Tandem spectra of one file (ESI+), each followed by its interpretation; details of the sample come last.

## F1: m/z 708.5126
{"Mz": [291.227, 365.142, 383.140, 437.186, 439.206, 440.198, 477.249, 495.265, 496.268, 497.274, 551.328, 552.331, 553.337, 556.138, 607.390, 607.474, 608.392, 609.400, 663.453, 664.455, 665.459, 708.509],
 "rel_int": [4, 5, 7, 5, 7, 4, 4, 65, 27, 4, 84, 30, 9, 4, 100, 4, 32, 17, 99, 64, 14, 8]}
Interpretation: Tentative formulas, best first: C37H75NO9P+ (91% of fragment height). Losses from the precursor: C2H7N to 663.453. Observed at 11.6 min.

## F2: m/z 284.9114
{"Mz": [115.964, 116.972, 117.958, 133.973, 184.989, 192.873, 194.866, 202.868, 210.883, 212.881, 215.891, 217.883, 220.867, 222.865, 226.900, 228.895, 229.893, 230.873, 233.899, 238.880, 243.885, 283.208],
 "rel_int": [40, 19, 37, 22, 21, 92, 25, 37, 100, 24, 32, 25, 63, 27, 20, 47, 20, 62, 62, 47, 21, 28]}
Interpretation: Reads as inorganic or metal-containing ion. A better scan would help confirm this. Observed at 12.4 min.

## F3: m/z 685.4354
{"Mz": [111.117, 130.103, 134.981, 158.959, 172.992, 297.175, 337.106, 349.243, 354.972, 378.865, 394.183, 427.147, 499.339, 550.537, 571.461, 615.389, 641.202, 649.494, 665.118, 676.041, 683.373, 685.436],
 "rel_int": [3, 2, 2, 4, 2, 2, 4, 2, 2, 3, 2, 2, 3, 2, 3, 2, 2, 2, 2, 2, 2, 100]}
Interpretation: Ion formula probably C42H63NaO4P+. Another ion of the same compound would help confirm this. Observed at 11.6 min.

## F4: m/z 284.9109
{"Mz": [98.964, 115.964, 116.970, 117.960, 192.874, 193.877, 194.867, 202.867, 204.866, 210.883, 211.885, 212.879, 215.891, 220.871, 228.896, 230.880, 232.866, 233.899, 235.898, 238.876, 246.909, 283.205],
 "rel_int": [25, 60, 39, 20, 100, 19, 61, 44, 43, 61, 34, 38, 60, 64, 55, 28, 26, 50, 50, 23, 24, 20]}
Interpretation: Reads as inorganic or metal-containing ion. A better scan would help confirm this. Observed at 13.0 min.

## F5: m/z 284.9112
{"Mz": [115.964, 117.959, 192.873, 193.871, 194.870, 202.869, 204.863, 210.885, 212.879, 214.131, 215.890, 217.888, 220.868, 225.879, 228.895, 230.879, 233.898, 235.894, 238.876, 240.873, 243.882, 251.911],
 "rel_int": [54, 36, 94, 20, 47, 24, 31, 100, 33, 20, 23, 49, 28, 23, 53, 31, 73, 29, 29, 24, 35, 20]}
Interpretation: Reads as inorganic or metal-containing ion. Observed at 11.9 min.

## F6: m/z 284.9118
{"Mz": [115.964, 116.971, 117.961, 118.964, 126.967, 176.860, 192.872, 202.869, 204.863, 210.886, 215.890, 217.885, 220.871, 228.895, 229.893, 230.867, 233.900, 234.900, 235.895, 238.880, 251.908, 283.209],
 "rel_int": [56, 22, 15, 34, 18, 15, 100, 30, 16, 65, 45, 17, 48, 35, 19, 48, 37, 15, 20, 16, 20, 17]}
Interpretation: Reads as inorganic or metal-containing ion. Observed at 13.5 min.

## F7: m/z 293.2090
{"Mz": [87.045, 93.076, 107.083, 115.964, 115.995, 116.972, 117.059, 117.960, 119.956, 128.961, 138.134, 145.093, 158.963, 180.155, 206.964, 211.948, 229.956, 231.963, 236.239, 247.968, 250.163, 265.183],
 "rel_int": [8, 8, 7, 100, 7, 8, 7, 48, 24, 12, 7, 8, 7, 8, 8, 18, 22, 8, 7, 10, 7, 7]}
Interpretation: By mass alone: 87.045 C4H7O2+. Observed at 11.4 min.

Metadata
Source given for the study: environmental samples
MS platform: maXis
Preparation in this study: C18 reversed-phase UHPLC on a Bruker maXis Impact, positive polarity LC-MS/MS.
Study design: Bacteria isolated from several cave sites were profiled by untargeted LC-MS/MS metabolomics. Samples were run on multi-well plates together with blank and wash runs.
Material: bacterial isolate
Setting: cave
Study: Cave Bacteria Metabolic Profiling
